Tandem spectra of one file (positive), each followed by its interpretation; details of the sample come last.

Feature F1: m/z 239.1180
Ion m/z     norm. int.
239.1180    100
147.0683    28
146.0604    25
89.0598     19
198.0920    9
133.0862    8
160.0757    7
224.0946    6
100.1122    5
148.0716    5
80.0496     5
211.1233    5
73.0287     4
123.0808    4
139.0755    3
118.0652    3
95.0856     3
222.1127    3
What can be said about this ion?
The ion is C15H15N2O+. This scan alone may not settle the call. RT = 192 s.
Peak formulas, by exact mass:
  239.1180 C15H15N2O+ precursor
  224.0946 C14H12N2O+•
  211.1233 C14H15N2+
  198.0920 C13H12NO+
  160.0757 C10H10NO+
  147.0683 C9H9NO+•
  146.0604 C9H8NO+
  123.0808 C8H11O+
  118.0652 C8H8N+
  95.0856 C7H11+
  80.0496 C5H6N+

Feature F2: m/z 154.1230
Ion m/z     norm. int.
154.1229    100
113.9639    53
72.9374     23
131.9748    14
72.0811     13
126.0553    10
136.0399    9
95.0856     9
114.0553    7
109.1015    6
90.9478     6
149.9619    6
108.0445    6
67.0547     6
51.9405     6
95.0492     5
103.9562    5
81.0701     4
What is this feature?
Tentative composition C9H16NO+. This scan alone may not settle the call. RT = 192 s

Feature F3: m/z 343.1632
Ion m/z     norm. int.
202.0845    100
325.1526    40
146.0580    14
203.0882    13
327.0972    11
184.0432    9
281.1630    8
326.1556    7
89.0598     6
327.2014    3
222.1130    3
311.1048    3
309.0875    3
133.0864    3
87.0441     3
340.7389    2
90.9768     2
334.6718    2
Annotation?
Tentative composition C17H24N2NaO4+. This scan alone may not settle the call. RT = 193 s.
Peak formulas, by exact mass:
  325.1526 C17H22N2NaO3+
  281.1630 C16H22N2NaO+
  202.0845 C10H13NNaO2+
  146.0580 C7H9NNaO+

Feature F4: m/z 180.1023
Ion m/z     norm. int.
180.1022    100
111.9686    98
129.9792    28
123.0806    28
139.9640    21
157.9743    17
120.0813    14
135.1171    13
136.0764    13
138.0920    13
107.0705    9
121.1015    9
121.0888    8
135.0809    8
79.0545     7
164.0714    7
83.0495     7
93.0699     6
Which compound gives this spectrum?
The ion is C10H14NO2+. RT = 193 s

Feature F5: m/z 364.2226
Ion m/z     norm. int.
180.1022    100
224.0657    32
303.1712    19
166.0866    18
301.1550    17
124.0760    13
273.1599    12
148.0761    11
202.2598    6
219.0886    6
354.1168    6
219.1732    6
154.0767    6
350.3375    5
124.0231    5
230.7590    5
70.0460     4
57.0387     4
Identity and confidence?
Mass differences fit C3H9NO2 to 273.1599. Fragments with one fitting formula: 166.0866 C9H12NO2+, 124.0760 C7H10NO+. RT = 193 s

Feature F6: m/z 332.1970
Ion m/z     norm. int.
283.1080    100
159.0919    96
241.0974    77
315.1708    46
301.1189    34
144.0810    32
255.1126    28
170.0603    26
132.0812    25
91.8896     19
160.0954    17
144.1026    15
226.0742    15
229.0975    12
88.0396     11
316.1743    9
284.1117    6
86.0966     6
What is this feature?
Likely formula C18H25N3O3 ([M+H]+, ion C18H26N3O3+). Class: Carboxylic acids and derivatives. RT = 194 s.
Peak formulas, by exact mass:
  315.1708 C18H23N2O3+
  255.1126 C15H15N2O2+
  229.0975 C13H13N2O2+
  170.0603 C11H8NO+
  159.0919 C10H11N2+
  144.1026 C7H14NO2+
  144.0810 C10H10N+
  132.0812 C9H10N+
  88.0396 C3H6NO2+
  86.0966 C5H12N+
Possible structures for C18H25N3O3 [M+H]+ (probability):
  COC(=O)C(CC(C)C)NC(=O)C(N)Cc1c[nH]c2ccccc12 (0.45)
  none of these (0.55)

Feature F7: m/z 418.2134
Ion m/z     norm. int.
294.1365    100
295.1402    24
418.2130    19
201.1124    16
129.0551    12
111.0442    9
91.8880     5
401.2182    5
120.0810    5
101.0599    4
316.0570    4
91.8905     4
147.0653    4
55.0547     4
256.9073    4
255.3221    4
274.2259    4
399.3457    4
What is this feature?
Fragments with one fitting formula: 129.0551 C6H9O3+, 111.0442 C6H7O2+. RT = 196 s

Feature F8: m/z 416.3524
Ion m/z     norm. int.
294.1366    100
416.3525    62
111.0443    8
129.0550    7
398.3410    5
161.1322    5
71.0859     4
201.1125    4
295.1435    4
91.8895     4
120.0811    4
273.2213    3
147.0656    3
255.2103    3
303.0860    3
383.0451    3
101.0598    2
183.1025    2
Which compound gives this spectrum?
Tentative composition C27H46NO2+. Some main peaks are unassigned, so the spectrum may be mixed. RT = 198 s

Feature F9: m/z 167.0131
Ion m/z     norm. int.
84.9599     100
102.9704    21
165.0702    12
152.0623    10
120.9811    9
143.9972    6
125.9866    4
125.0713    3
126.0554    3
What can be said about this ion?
Reads as inorganic or metal-containing ion. RT = 201 s

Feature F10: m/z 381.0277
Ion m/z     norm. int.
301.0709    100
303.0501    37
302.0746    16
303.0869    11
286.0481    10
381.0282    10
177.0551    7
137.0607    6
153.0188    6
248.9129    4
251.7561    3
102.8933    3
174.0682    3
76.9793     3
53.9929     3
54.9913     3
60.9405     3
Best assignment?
Likely formula C16H12O9S ([M+H]+, ion C16H13O9S+). RT = 205 s.
Peak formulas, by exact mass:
  381.0282 C16H13O9S+ precursor
  303.0501 C15H11O7+
  301.0709 C16H13O6+
  177.0551 C10H9O3+
  153.0188 C7H5O4+
  137.0607 C8H9O2+

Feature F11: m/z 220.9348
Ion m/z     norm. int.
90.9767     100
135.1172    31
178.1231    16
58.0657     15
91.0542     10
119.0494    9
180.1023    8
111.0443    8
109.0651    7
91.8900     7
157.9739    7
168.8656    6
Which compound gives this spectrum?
Reads as inorganic or metal-containing ion. This scan alone may not settle the call. RT = 206 s

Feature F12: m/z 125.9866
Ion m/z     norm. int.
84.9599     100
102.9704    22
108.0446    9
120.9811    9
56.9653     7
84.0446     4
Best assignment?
Reads as calcium adduct ion (CaC3H4NO2+). RT = 207 s

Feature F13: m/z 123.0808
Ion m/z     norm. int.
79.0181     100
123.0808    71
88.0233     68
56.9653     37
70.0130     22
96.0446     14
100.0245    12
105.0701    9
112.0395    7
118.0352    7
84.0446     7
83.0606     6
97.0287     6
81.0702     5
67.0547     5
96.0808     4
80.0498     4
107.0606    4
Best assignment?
Likely formula C8H10O ([M+H]+, ion C8H11O+). RT = 208 s

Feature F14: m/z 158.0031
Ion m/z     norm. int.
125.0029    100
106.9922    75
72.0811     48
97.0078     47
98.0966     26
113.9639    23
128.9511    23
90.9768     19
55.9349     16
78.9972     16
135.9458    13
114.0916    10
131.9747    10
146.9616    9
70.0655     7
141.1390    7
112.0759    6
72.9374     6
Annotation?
Unknown. RT = 209 s

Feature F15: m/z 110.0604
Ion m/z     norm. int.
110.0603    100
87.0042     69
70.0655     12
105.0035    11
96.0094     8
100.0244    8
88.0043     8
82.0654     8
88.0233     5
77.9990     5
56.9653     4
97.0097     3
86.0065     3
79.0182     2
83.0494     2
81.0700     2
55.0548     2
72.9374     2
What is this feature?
Tentative composition C6H8NO+. Possibly formed in the source. RT = 209 s

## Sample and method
Organism: Homo sapiens
Mass spectrometer: Q Exactive
Preparation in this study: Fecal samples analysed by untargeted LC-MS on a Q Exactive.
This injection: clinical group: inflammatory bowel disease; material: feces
Project: IBD Stool Samples Metabolomics
